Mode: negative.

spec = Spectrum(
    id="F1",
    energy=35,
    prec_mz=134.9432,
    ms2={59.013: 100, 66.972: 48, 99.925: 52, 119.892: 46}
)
Reads as inorganic or metal-containing ion. The spectrum may be mixed. tR 19.2 min.

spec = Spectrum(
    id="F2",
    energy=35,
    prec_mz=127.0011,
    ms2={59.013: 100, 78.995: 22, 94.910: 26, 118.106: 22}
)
Ion formula probably C3H4NaO4-. This ion alone may not settle the call. tR 19.6 min.
Annotated peaks: m/z 59.013 C2H3O2- (loss of CHNaO2)

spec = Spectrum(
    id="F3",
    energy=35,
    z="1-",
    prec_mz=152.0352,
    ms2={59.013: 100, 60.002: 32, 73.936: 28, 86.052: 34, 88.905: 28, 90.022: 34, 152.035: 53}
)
Composition C7H6NO3-; not identified further. This scan alone may not settle the call. Some main peaks are unassigned, so the spectrum may be mixed. tR 20.2 min.

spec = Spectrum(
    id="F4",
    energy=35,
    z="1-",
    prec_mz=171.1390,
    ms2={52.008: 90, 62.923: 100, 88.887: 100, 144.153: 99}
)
Ion formula probably C10H19O2-. This scan alone may not settle the call. Some main peaks are unassigned, so the spectrum may be mixed. The spectrum may be mixed. tR 20.8 min.

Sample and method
Sample origin: Vibrio cholerae
Acquired on: Thermo Fusion Orbitrap
Material: bacterial cells
Method: hilic neg
Strain: N16961 background
This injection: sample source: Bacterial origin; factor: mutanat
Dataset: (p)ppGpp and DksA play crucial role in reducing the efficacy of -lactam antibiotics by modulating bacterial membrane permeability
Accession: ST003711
